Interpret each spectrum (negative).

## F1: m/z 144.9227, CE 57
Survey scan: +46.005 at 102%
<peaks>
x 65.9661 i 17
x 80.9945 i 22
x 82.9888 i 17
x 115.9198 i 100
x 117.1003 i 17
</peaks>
Likely inorganic or metal-containing ion. This scan alone may not settle the call. tR 1.5 min.

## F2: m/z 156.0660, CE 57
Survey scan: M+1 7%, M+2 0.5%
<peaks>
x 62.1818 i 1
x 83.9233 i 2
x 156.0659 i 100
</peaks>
Tentative composition C7H10NO3-. This scan alone may not settle the call. tR 1.5 min.

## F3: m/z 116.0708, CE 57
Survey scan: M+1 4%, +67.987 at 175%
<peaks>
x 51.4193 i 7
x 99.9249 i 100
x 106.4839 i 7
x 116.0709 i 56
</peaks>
The ion is C5H10NO2-. This scan alone may not settle the call. tR 1.5 min.

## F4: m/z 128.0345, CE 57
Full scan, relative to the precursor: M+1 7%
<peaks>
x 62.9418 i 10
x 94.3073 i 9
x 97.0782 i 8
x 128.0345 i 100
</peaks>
Tentative composition C5H6NO3-. This scan alone may not settle the call. tR 1.5 min.

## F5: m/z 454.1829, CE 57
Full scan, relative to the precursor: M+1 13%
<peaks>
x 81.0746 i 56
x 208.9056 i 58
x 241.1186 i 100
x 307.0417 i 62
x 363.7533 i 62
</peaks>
Tentative composition C18H27F3N3O7-. This ion alone may not settle the call. Much of the strong signal is not assigned to this ion. tR 1.5 min.

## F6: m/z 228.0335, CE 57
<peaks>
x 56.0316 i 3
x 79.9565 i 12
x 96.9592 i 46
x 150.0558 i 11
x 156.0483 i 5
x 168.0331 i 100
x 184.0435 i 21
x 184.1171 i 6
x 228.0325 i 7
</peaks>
The ion is C9H10NO4S-. This scan alone may not settle the call. The spectrum may be mixed. tR 1.5 min.

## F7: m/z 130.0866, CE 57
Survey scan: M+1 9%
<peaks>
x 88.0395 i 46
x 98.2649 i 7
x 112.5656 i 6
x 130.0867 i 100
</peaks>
Likely formula C6H13NO2 ([M-H]-, ion C6H12NO2-). This scan alone may not settle the call. tR 1.5 min.
Structure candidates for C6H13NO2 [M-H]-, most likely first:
Isoleucine, CCC(C)C(N)C(=O)O (0.27)
other (0.73)
Assigned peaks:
130.0867 C6H12NO2- precursor
88.0395 C3H6NO2-

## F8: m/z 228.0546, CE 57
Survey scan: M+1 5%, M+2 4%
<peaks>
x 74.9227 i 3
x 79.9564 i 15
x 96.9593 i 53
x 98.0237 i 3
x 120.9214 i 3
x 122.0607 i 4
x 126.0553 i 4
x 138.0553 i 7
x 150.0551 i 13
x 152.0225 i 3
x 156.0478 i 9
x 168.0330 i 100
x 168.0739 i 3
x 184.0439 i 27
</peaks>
Likely formula C4H11NO4S ([M+CH3COO]-, ion C6H14NO6S-). tR 1.5 min.
Structure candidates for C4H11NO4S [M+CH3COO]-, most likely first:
[2-(dimethylamino)ethoxy]sulfonic acid, CN(C)CCOS(=O)(=O)O (0.10)
(2-amino-2-methylpropyl) hydrogen sulfate, CC(C)(N)COS(=O)(=O)O (0.04)
2-(ethylamino)ethyl hydrogen sulfate, CCNCCOS(=O)(=O)O (0.03)
other (0.83)
Assigned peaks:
168.0330 C4H10NO4S-
126.0553 C6H8NO2-
96.9593 HO4S-

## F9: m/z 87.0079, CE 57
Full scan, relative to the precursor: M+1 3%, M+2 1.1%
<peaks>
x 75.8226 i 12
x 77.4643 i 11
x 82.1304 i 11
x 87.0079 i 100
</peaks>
The ion is C3H3O3-. Possibly formed in the source. tR 1.5 min.

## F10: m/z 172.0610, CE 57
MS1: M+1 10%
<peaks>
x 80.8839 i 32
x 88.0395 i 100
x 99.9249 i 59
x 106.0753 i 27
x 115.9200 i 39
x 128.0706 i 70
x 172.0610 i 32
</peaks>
Likely formula C7H11NO4 ([M-H]-, ion C7H10NO4-). This scan alone may not settle the call. tR 1.5 min.
Structure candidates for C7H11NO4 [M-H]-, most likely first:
2-(2-oxobutanoylamino)propanoic acid, CCC(=O)C(=O)NC(C)C(=O)O (0.16)
other (0.84)
Assigned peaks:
172.0610 C7H10NO4- precursor
128.0706 C6H10NO2-
88.0395 C3H6NO2-

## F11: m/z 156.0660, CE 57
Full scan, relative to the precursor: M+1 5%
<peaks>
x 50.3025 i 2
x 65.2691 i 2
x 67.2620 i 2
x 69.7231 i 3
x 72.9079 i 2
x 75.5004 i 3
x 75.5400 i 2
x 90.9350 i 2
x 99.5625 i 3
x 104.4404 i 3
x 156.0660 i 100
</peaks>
Tentative composition C7H10NO3-. This scan alone may not settle the call. tR 1.6 min.

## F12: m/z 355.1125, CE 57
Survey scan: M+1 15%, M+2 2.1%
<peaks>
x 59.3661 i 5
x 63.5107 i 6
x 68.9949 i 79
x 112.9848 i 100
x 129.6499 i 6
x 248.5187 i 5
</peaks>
Likely formula C11H18N2O4 ([M+CF3COO]-, ion C13H18F3N2O6-). This ion alone may not settle the call. tR 1.6 min.
Assigned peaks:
112.9848 C2F3O2-
68.9949 CF3-

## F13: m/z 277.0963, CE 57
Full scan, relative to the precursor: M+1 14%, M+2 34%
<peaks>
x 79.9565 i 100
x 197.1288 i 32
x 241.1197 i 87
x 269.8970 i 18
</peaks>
Likely formula C11H18N2O4 ([M+Cl]-, ion C11H18ClN2O4-). This ion alone may not settle the call. tR 1.6 min.
Assigned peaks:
241.1197 C11H17N2O4-
197.1288 C10H17N2O2-

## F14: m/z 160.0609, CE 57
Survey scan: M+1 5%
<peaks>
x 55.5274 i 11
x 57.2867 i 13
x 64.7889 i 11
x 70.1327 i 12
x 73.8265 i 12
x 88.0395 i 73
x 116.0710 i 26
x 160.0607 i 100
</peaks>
[M-H]- of C6H11NO4, probably 2-(2-hydroxypropanoylamino)propanoic acid, CC(O)C(=O)NC(C)C(=O)O. tR 1.6 min.
Structure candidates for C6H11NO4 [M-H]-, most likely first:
2-(2-hydroxypropanoylamino)propanoic acid, CC(O)C(=O)NC(C)C(=O)O (0.73)
other (0.27)
Assigned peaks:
160.0607 C6H10NO4- precursor
116.0710 C5H10NO2-
88.0395 C3H6NO2-

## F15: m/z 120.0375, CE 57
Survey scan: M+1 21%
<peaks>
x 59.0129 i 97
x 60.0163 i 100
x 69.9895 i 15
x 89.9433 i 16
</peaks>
The ion is C4H7O4-. What was isolated is the M+1 isotope of that ion. tR 1.6 min.

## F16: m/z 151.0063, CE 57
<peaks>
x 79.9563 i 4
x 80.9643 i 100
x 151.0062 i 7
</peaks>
Likely formula C4H8O4S ([M-H]-, ion C4H7O4S-). tR 1.6 min.
Structure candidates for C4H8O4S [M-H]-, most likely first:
3-oxobutane-1-sulfonic acid, CC(=O)CCS(=O)(=O)O (0.07)
C=C(CO)CS(=O)(=O)O (in silico) (0.03)
other (0.90)
Assigned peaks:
151.0062 C4H7O4S- precursor
80.9643 HO3S-

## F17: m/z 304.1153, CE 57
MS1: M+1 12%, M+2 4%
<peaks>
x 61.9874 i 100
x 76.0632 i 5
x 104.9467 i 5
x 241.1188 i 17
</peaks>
Tentative composition C11H18N3O7-. This scan alone may not settle the call. tR 1.6 min.

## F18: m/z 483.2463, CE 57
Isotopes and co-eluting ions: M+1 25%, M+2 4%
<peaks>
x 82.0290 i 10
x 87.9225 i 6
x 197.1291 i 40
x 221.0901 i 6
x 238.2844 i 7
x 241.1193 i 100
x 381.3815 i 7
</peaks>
Tentative composition C22H35N4O8-. tR 1.6 min.
Assigned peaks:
221.0901 C11H13N2O3-
197.1291 C10H17N2O2-
82.0290 C4H4NO-

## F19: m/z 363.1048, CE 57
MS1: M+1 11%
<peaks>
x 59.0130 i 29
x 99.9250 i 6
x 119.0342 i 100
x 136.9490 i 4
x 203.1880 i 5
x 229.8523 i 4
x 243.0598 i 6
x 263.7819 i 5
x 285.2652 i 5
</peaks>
Tentative formulas, best first: C13H19N2O10-, score 0.27. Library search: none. tR 1.6 min.

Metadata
Acquired on: Thermo Q Exactive HF hybrid Orbitrap
Sample: treatment: Dicyclominehydrochloride; material: bacterial growth medium; dose: 20 µM; medium: Brain Heart Infusion; run type: medium control; chromatography: HILIC; ACQUITY UPLC BEH Amide (150 x 2.1mm,1.7um)
Project: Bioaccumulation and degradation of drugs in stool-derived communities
